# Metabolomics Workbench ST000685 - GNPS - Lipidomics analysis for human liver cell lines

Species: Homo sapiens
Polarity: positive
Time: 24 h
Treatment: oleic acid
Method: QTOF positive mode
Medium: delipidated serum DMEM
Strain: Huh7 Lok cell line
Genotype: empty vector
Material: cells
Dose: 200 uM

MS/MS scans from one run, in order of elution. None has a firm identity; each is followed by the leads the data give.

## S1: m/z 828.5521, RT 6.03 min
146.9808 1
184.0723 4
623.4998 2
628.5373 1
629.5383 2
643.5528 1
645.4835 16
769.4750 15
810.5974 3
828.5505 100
Ion C46H80NNaO8P+, likely [M+Na]+ of C46H80NO8P; structure open. Class: Glycerophospholipids. (p = 0.87).
Assigned peaks: 146.9808 C2H5NaO4P+; 769.4750 C43H71NaO8P+ (C3H9N lost); 828.5505 precursor

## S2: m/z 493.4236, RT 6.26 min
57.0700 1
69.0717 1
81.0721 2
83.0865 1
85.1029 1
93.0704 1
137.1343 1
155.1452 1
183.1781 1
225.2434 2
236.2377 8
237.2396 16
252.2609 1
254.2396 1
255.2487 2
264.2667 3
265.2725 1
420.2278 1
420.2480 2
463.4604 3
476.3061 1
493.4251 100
Small ions: 93.0704 C7H9+, 57.0700 C4H9+. No confident formula. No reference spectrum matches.

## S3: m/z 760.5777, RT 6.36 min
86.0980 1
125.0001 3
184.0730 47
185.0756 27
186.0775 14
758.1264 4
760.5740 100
Likely the lipid PC 34:2 (C42H80NO8P, [M+H]+). The selected precursor is its M+2 isotope peak. (p = 0.89)

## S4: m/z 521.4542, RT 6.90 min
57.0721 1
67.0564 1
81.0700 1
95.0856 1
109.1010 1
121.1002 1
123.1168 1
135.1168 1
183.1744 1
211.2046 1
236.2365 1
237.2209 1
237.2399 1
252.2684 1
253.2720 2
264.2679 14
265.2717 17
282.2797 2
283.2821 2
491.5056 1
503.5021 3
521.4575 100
Small ions: 135.1168 C10H15+, 121.1002 C9H13+, 95.0856 C7H11+. No confident formula. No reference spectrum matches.

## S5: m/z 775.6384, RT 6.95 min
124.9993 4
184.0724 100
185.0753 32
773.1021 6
Likely the lipid SM 38:1;O3 (C43H88N2O7P, [M]+). (p = 0.85).
Assigned peaks: 184.0724 C5H15NO4P+

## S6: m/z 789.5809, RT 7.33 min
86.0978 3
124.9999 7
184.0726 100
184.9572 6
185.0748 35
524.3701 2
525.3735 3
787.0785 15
Tentative composition C42H82N2O9P+. A better scan would help confirm this. (p = 0.65).
Assigned peaks: 124.9999 C2H6O4P+; 184.0726 C5H15NO4P+

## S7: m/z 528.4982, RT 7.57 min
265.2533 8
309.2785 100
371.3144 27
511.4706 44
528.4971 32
Ion C32H66NO4+, likely [M+NH4]+ of C32H62O4; structure open.

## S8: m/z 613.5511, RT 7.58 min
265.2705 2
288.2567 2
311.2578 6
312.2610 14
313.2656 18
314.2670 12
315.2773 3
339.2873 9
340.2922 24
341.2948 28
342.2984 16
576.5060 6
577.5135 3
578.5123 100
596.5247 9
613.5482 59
Tentative composition C36H73N2O5+. This ion alone may not settle the call. (p = 0.50).
Assigned peaks: 311.2578 C19H35O3+; 314.2670 C18H36NO3+; 339.2873 C21H39O3+; 342.2984 C20H40NO3+; 578.5123 C36H68NO4+ (H2O + NH3 lost); 596.5247 C36H70NO5+ (NH3 lost); 613.5482 precursor
